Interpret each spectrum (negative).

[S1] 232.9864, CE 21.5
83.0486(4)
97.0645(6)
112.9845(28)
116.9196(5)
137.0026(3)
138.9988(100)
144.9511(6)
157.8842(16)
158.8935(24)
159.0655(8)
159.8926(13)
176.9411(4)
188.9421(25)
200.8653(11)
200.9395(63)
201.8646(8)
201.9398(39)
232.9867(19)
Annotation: Likely inorganic or metal-containing ion. The spectrum may be mixed. It comes off at 32.7 min.

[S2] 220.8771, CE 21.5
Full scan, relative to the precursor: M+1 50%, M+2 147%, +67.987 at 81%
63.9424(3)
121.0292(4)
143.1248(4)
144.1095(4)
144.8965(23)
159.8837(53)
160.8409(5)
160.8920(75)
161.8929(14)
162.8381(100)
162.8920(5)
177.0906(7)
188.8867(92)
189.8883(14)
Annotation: Likely inorganic or metal-containing ion. It comes off at 32.7 min.

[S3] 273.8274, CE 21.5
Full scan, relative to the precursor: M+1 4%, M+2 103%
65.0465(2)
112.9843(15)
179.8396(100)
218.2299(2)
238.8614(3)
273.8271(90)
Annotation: Likely inorganic or metal-containing ion. A better scan would help confirm this. It comes off at 32.7 min.

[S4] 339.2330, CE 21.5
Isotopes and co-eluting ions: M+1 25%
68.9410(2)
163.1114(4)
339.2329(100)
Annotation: The ion is C23H31O2-. A better scan would help confirm this. It comes off at 32.8 min.

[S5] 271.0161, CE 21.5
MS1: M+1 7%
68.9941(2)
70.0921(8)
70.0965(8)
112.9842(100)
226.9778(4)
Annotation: Likely inorganic or metal-containing ion. It comes off at 32.8 min.

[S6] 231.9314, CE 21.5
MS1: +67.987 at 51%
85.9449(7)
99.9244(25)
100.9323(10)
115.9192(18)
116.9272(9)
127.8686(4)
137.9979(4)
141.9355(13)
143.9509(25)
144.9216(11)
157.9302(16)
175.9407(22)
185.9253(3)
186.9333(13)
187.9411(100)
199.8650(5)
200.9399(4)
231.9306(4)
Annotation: Likely inorganic or metal-containing ion. It comes off at 32.8 min.

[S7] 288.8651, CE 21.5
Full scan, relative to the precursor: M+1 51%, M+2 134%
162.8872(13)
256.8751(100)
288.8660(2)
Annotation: Likely inorganic or metal-containing ion. A better scan would help confirm this. It comes off at 32.8 min.

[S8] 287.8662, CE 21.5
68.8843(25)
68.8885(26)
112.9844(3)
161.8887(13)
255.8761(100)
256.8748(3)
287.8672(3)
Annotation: Likely inorganic or metal-containing ion. A better scan would help confirm this. It comes off at 32.8 min.

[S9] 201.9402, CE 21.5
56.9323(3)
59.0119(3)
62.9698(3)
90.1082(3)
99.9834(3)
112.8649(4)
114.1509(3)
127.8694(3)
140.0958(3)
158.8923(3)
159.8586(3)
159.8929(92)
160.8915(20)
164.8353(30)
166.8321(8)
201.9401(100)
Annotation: Likely inorganic or metal-containing ion. The spectrum may be mixed. It comes off at 32.8 min.

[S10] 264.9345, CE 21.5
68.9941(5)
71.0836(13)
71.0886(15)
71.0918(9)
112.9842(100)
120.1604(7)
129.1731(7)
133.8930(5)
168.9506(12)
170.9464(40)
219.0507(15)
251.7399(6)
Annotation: Likely inorganic or metal-containing ion. It comes off at 32.8 min.

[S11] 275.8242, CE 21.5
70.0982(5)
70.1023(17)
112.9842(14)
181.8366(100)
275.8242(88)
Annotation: Likely inorganic or metal-containing ion. It comes off at 32.8 min.

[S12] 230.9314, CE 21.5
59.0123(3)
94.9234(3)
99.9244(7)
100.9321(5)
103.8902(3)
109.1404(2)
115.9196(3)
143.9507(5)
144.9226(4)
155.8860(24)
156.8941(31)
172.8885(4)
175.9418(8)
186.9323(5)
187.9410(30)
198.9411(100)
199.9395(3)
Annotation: Likely inorganic or metal-containing ion. It comes off at 32.8 min.

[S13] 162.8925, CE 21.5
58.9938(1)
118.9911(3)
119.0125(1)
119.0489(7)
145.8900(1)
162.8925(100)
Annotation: Likely inorganic or metal-containing ion. A better scan would help confirm this. It comes off at 32.8 min.

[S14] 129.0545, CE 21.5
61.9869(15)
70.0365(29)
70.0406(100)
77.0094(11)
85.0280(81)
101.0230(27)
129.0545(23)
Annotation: Unknown. The spectrum may be mixed. It comes off at 32.8 min.

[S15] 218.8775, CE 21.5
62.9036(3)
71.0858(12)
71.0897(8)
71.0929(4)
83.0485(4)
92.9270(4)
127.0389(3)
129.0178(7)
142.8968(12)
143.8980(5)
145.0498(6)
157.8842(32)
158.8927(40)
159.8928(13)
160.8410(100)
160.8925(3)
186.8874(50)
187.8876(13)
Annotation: Likely inorganic or metal-containing ion. The spectrum may be mixed. It comes off at 32.8 min.

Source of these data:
Sample origin: Solanum lycopersicum
Instrument: Thermo Q Exactive Plus Orbitrap
This injection: treatment: control (no waterlogging); material: roots; method: C30 reversed phase, negative mode; extract: isopropanol/chloroform/methanol lipid extraction; strain: Moneymaker
Dataset: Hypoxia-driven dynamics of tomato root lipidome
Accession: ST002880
